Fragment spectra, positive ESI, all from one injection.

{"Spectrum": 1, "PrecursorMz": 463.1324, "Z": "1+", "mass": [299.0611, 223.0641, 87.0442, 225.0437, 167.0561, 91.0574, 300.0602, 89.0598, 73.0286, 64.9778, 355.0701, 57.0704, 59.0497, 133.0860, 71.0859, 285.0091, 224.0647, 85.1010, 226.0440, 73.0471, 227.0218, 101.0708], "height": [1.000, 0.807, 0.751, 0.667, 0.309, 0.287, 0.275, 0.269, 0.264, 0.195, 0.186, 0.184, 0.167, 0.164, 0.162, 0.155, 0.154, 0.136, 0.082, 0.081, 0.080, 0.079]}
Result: Ion formula probably C23H22F3N2O3S+. tR 5.5 min.

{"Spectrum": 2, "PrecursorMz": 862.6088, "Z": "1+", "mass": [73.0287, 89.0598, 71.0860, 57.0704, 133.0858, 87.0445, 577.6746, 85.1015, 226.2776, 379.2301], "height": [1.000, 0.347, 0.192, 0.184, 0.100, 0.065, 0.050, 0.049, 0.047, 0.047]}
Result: Fragments with one fitting formula: 89.0598 C4H9O2+, 73.0287 C3H5O2+, 71.0860 C5H11+. No confident formula. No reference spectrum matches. tR 5.6 min.

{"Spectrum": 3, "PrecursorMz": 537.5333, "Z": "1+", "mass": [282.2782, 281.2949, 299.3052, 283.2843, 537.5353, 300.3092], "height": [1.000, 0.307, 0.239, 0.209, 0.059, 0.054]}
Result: [M+H]+ of C34H68N2O2; a weak lead is N-[2-(hexadecanoylamino)ethyl]hexadecanamide, CCCCCCCCCCCCCCCC(=O)NCCNC(=O)CCCCCCCCCCCCCCC or something close to it. Class: Fatty Acyls. tR 5.7 min.
Chance of each structure for C34H68N2O2 [M+H]+: N-[2-(hexadecanoylamino)ethyl]hexadecanamide, CCCCCCCCCCCCCCCC(=O)NCCNC(=O)CCCCCCCCCCCCCCC, p=68%; none of these, p=32%

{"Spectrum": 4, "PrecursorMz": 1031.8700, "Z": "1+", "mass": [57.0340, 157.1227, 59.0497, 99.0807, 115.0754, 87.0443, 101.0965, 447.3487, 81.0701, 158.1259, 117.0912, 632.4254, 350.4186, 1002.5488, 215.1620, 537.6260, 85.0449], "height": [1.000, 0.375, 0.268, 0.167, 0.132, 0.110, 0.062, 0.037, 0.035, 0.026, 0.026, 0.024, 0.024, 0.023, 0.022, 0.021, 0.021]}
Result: Fragments with one fitting formula: 87.0443 C4H7O2+, 59.0497 C3H7O+, 57.0340 C3H5O+. No confident formula. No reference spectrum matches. tR 5.8 min.

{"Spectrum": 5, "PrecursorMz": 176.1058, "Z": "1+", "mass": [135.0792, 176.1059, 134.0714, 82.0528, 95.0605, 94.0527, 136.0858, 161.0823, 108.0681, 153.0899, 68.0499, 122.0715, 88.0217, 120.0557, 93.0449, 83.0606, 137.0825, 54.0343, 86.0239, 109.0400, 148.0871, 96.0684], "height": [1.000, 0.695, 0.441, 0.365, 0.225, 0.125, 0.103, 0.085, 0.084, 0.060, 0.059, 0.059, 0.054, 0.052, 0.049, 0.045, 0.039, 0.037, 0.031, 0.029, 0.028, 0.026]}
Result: Ion formula probably C9H15NNaO+. This ion alone may not settle the call. tR 5.8 min.

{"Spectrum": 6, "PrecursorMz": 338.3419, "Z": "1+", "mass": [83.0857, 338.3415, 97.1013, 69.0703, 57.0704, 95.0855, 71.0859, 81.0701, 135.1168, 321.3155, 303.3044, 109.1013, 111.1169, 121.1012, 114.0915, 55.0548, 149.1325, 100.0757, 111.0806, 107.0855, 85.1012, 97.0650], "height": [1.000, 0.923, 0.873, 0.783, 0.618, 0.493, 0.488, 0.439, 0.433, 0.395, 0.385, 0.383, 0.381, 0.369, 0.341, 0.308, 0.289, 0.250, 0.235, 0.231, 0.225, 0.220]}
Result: Neutral losses: NH3 to 321.3155, H2O + NH3 to 303.3044. Likely formula C22H43NO ([M+H]+, ion C22H44NO+). Class: Fatty Acyls. tR 6.0 min.

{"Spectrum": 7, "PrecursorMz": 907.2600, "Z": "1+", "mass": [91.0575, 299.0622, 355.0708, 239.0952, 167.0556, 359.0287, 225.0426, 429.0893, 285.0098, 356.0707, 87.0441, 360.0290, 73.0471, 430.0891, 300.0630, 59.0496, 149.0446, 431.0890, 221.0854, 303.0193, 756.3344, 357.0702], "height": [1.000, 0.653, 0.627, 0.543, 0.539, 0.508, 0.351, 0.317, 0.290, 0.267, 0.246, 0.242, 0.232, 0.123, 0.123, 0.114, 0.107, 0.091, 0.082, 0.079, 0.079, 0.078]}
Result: Reads as siloxane background ion. tR 6.1 min.

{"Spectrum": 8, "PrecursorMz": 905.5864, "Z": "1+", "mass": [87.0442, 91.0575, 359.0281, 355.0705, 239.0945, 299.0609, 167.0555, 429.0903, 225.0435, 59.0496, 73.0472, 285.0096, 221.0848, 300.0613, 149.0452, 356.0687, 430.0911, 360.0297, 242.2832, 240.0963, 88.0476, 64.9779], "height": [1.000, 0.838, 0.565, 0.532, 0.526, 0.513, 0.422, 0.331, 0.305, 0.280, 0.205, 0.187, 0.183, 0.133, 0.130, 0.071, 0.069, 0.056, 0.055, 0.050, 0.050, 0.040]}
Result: Fragments with one fitting formula: 87.0442 C4H7O2+, 59.0496 C3H7O+. No confident formula. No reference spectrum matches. tR 6.3 min.

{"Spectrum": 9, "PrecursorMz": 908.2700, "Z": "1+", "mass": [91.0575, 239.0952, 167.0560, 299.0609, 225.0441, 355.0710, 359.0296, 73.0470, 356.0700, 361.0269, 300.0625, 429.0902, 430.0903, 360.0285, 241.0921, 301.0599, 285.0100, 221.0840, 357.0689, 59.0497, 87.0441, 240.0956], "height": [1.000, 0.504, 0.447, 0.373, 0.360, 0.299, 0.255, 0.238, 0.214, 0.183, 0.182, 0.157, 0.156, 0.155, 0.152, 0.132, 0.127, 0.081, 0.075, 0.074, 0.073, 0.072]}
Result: Reads as siloxane background ion. tR 6.6 min.

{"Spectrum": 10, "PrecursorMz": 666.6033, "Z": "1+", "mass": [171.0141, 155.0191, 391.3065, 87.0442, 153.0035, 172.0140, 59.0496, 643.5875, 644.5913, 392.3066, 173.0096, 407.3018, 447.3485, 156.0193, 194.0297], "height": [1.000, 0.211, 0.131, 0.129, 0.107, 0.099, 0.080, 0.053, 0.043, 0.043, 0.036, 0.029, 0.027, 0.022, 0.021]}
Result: Fragments with one fitting formula: 87.0442 C4H7O2+, 59.0496 C3H7O+. No confident formula. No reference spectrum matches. tR 6.6 min.

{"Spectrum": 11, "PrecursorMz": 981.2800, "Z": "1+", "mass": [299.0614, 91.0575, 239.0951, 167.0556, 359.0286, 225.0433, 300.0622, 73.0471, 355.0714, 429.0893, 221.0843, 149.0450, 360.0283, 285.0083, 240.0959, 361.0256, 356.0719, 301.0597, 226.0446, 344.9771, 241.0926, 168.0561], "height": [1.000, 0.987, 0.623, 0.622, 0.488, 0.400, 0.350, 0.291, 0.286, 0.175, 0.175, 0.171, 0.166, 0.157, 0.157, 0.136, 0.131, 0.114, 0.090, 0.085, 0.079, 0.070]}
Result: Reads as siloxane background ion. tR 6.7 min.

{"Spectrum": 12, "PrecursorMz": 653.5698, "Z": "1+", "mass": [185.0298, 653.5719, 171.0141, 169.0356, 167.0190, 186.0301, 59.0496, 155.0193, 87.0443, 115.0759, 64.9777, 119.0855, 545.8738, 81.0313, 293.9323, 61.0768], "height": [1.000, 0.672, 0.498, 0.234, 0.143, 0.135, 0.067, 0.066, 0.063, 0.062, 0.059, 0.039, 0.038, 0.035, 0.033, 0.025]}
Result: Fragments with one fitting formula: 87.0443 C4H7O2+, 59.0496 C3H7O+. No confident formula. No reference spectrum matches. tR 6.7 min.

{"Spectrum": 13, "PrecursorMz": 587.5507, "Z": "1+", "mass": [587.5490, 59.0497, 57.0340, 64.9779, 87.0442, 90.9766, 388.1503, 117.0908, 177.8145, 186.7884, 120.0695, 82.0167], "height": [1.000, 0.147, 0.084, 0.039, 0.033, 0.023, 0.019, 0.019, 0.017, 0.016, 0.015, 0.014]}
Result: [M+Na]+ of C36H72N2O2; a weak lead is N-[2-(hexadecanoylamino)ethyl]octadecanamide, CCCCCCCCCCCCCCCCCC(=O)NCCNC(=O)CCCCCCCCCCCCCCC or something close to it. This ion alone may not settle the call. tR 6.8 min.

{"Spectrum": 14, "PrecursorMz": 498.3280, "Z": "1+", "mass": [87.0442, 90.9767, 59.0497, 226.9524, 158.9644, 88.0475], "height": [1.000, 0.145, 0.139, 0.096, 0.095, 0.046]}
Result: Likely formula C23H44O10 ([M+NH4]+, ion C23H48NO10+). tR 6.9 min.
Chance of each structure for C23H44O10 [M+NH4]+: CC(=O)OCCOCC(C)OCC(C)OCC(C)OCC(C)OCC(C)OCCOC(C)=O (in silico), p=6%; CC(COC(C)COC(C)COC(C)COC(C)COC(C)COC(C)COC=O)OC=O (in silico), p=5%; none of these, p=89%

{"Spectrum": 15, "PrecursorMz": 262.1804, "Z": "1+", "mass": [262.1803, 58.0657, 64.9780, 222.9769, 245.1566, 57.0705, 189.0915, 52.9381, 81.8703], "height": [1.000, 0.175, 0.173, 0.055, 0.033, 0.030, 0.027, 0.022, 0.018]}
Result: Ion formula probably C16H24NO2+. tR 7.0 min.

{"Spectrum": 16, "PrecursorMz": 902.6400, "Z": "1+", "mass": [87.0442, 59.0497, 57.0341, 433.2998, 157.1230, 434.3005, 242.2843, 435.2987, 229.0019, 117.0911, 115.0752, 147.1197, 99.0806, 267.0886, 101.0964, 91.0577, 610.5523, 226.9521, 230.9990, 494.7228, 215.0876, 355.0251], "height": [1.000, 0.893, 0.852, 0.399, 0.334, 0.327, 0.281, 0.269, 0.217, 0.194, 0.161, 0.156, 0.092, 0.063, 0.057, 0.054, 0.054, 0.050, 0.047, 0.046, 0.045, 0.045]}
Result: Fragments with one fitting formula: 87.0442 C4H7O2+, 59.0497 C3H7O+, 57.0341 C3H5O+. No confident formula. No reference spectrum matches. tR 7.0 min.

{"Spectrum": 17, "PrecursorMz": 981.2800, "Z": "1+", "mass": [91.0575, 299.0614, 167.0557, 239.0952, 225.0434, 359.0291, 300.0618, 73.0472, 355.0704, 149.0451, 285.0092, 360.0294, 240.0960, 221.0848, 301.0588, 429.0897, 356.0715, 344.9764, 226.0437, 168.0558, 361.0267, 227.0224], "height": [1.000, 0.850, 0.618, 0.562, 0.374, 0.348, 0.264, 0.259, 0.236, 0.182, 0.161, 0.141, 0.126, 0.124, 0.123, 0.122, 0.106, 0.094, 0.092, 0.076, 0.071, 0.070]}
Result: Reads as siloxane background ion. tR 7.0 min.

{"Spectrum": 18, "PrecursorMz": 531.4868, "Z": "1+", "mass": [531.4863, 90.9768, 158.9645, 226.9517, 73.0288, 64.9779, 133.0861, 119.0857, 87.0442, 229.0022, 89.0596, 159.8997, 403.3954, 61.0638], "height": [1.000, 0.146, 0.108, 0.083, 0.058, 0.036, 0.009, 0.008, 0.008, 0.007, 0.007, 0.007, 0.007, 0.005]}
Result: Composition C32H64N2NaO2+; not identified further. This ion alone may not settle the call. tR 7.1 min.

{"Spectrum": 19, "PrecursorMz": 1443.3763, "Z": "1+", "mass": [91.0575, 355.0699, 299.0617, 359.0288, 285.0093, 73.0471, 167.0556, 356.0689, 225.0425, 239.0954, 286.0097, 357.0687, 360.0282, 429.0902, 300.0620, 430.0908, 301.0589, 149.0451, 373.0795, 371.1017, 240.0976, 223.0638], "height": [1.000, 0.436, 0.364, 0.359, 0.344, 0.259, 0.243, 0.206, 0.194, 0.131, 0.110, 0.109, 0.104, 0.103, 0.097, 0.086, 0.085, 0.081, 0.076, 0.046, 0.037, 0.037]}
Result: Reads as siloxane background ion. tR 7.1 min.

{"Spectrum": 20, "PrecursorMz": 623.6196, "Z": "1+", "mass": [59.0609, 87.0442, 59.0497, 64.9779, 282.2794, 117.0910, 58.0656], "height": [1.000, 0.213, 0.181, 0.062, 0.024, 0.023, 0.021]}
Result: Fragments with one fitting formula: 87.0442 C4H7O2+, 59.0609 C2H7N2+, 59.0497 C3H7O+. Ranked ion formulas (unconfirmed): C43H79N2+ (score 0.09, explains 29%). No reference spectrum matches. tR 7.1 min.

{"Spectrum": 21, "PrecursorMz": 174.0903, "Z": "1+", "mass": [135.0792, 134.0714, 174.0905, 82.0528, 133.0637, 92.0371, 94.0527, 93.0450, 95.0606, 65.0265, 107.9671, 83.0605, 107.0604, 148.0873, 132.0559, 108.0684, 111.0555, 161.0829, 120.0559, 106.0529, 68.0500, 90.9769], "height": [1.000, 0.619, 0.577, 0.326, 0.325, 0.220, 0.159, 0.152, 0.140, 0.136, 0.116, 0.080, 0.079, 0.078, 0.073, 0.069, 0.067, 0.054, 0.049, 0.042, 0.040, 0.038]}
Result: No confident formula. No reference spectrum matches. tR 7.1 min.

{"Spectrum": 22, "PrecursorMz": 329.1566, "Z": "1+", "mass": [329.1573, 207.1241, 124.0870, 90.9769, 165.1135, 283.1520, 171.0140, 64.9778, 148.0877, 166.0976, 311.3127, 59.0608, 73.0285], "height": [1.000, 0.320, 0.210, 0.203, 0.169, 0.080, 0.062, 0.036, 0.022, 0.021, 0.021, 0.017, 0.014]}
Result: Neutral losses: CH2O2 to 283.1520. Fragments with one fitting formula: 59.0608 C2H7N2+. No confident formula. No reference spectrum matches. tR 7.2 min.

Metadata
Mass spectrometer: Q Exactive
Run type: blank
Method: Q Exactive, Vanquish, DDA, positive mode
Project: cyclic peptide 94NPD2 - positive mode
MassIVE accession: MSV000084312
